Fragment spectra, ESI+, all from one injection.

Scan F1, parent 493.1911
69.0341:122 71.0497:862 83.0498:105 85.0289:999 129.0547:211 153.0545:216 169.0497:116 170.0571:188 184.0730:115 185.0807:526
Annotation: Fragments with one fitting formula: 153.0545 C8H9O3+, 129.0547 C6H9O3+, 85.0289 C4H5O2+, 71.0497 C4H7O+, 69.0341 C4H5O+. Observed at 1.5 min.

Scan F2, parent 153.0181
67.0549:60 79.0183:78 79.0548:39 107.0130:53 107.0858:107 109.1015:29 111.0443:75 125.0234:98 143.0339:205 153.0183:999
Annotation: Fragments with one fitting formula: 125.0234 C6H5O3+, 79.0183 C5H3O+. Observed at 1.6 min.

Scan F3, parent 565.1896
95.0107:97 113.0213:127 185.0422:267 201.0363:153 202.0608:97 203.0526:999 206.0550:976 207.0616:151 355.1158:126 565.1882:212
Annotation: Unassigned. Observed at 1.6 min.

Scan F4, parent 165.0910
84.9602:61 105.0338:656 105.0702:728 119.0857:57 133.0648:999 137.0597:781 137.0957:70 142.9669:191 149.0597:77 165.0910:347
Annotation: Fragments with one fitting formula: 119.0857 C9H11+, 105.0702 C8H9+. Observed at 1.4 min.

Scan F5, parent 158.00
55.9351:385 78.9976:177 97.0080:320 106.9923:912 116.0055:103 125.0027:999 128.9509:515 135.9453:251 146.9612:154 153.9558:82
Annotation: Likely inorganic or metal-containing ion. (p = 0.80). Observed at 1.4 min.

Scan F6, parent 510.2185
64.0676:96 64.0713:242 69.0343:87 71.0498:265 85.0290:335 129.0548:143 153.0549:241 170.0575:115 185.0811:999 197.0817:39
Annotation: Fragments with one fitting formula: 153.0549 C8H9O3+, 129.0548 C6H9O3+, 85.0290 C4H5O2+, 71.0498 C4H7O+. Observed at 1.5 min.

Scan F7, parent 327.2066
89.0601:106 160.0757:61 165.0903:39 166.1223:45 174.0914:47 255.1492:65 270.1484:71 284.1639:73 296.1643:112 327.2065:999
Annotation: Fragments with one fitting formula: 160.0757 C10H10NO+, 89.0601 C4H9O2+. Observed at 1.4 min.

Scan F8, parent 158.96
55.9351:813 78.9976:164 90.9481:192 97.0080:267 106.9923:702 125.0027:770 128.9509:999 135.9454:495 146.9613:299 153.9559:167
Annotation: Likely inorganic or metal-containing ion. (p = 0.80). Observed at 1.4 min.

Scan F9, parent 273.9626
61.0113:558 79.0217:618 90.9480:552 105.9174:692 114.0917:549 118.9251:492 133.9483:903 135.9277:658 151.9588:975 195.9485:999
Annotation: Likely inorganic or metal-containing ion. (p = 0.80). Observed at 1.4 min.

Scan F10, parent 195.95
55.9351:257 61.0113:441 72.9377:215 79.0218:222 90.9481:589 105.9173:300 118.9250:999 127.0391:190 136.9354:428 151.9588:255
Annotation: Likely inorganic or metal-containing ion. (p = 0.80). Observed at 1.6 min.

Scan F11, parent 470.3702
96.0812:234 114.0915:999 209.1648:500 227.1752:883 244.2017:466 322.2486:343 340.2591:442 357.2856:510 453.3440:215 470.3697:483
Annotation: Fragments with one fitting formula: 114.0915 C6H12NO+, 96.0812 C6H10N+. Observed at 1.4 min.

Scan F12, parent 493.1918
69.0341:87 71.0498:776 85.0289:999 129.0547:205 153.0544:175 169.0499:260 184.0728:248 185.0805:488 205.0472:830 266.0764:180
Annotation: Fragments with one fitting formula: 169.0499 C8H9O4+, 129.0547 C6H9O3+, 85.0289 C4H5O2+, 71.0498 C4H7O+, 69.0341 C4H5O+. Observed at 1.5 min.

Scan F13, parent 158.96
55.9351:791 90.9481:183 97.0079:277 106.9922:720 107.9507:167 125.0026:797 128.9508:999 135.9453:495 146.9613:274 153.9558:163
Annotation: Likely inorganic or metal-containing ion. (p = 0.80). Observed at 1.4 min.

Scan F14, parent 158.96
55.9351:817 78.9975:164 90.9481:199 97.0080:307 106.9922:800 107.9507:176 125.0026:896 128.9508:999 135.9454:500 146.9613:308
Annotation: Likely inorganic or metal-containing ion. (p = 0.80). Observed at 1.7 min.

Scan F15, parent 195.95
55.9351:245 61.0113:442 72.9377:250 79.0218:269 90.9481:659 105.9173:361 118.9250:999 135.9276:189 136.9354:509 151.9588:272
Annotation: Likely inorganic or metal-containing ion. (p = 0.80). Observed at 1.4 min.

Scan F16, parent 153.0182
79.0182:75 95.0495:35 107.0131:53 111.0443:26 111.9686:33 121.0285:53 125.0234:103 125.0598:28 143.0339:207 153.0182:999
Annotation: Fragments with one fitting formula: 125.0234 C6H5O3+, 79.0182 C5H3O+. Observed at 1.7 min.

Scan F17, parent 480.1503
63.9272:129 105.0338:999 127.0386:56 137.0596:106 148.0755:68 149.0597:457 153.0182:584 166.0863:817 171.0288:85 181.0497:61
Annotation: No annotation. Observed at 1.7 min.

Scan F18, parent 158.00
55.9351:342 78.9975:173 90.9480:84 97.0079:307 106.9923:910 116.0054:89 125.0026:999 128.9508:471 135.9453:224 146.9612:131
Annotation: Likely inorganic or metal-containing ion. (p = 0.80). Observed at 1.6 min.

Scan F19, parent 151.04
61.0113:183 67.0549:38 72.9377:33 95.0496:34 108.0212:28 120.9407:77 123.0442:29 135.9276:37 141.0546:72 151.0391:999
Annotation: Fragments with one fitting formula: 123.0442 C7H7O2+, 95.0496 C6H7O+. Observed at 1.4 min.

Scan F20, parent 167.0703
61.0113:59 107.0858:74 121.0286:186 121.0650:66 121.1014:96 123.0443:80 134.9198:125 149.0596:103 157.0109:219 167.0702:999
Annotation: Fragments with one fitting formula: 123.0443 C7H7O2+, 121.0650 C8H9O+, 107.0858 C8H11+. Observed at 1.4 min.

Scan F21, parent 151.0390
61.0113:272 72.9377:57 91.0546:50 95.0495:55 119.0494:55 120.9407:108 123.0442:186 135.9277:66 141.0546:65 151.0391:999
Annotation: Fragments with one fitting formula: 123.0442 C7H7O2+, 95.0495 C6H7O+, 91.0546 C7H7+. Observed at 1.5 min.

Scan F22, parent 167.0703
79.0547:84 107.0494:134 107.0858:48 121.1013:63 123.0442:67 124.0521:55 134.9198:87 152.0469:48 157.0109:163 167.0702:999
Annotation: Fragments with one fitting formula: 123.0442 C7H7O2+, 107.0858 C8H11+, 107.0494 C7H7O+, 79.0547 C6H7+. Observed at 1.6 min.

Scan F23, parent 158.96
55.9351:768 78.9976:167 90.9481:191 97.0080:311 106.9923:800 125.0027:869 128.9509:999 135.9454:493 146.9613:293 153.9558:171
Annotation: Likely inorganic or metal-containing ion. (p = 0.80). Observed at 1.7 min.

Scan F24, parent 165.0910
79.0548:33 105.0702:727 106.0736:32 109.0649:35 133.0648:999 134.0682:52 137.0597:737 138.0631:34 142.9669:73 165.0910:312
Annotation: Fragments with one fitting formula: 105.0702 C8H9+. Observed at 1.6 min.

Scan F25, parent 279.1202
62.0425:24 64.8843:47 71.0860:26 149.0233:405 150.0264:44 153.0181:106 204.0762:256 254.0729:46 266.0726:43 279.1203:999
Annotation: Fragments with one fitting formula: 71.0860 C5H11+. Observed at 1.6 min.

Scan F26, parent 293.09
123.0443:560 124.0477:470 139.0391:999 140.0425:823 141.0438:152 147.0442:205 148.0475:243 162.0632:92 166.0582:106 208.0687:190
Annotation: Fragments with one fitting formula: 139.0391 C7H7O3+, 123.0443 C7H7O2+. Observed at 1.5 min.

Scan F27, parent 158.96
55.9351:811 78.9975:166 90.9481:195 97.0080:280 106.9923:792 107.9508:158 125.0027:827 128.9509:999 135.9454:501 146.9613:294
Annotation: Likely inorganic or metal-containing ion. (p = 0.80). Observed at 1.5 min.

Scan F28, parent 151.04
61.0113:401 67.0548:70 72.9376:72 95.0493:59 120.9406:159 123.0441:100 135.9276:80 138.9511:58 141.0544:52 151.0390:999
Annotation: Fragments with one fitting formula: 123.0441 C7H7O2+, 95.0493 C6H7O+. Observed at 1.7 min.

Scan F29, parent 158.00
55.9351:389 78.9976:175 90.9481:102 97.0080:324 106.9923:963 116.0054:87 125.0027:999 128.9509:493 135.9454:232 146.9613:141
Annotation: Likely inorganic or metal-containing ion. (p = 0.80). Observed at 1.5 min.

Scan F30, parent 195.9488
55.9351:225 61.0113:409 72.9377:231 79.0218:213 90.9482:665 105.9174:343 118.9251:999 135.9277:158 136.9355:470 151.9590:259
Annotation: Likely inorganic or metal-containing ion. (p = 0.80). Observed at 1.4 min.

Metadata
Sample origin: Euphorbiaceae
Mass spectrometer: Q-Exactive Plus
Preparation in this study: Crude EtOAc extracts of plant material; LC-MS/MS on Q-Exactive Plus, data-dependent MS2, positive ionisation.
Method: Q-Exactive Plus, ddMS2, positive mode
Extract: ethyl acetate
Material: plant crude extract
Setting: New Caledonia
Project: New Caledonian Euphorbiaceae part2
